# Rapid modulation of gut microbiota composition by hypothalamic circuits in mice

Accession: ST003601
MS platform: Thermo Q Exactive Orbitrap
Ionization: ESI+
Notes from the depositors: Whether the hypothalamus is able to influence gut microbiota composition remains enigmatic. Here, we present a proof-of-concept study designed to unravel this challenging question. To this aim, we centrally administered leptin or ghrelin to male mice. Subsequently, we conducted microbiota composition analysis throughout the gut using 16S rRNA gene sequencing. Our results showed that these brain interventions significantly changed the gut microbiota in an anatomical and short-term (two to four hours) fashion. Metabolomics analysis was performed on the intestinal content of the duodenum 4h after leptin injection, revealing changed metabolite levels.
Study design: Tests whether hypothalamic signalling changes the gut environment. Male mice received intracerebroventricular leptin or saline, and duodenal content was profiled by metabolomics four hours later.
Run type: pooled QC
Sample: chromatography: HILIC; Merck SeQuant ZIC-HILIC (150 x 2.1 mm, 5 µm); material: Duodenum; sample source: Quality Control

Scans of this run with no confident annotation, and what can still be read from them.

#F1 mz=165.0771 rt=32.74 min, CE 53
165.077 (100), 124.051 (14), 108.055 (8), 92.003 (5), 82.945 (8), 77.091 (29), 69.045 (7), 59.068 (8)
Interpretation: Ion formula C7H9N4O+; adduct and structure open. A better scan would help confirm this.

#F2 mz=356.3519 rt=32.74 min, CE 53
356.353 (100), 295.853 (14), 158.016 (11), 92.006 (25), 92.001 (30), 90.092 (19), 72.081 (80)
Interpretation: Ion C22H46NO2+, likely [M+H]+ of C22H45NO2; structure open. (p = 0.75).
Structure candidates for C22H45NO2 [M+H]+, most likely first: 2-(dimethylamino)ethyl octadecanoate, CCCCCCCCCCCCCCCCCC(=O)OCCN(C)C 10% | 1-(dimethylamino)ethyl octadecanoate, CCCCCCCCCCCCCCCCCC(=O)OC(C)N(C)C 4% | not listed 86%
Peak formulas, by exact mass: 72.081 = C4H10N+ | 90.092 = C4H12NO+ | 356.353 = C22H46NO2+ precursor

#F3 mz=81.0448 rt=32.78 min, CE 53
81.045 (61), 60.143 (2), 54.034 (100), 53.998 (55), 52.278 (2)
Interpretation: Ion C4H5N2+, likely [M+H]+ of C4H4N2; structure open. (p = 0.88).
Structure candidates for C4H4N2 [M+H]+, most likely first: Pyrimidine, c1cncnc1 29% | Pyridazine, c1ccnnc1 7% | Pyrazine, c1cnccn1 7% | not listed 57%
Peak formulas, by exact mass: 54.034 = C3H4N+ (loss of HCN) | 81.045 = C4H5N2+ precursor
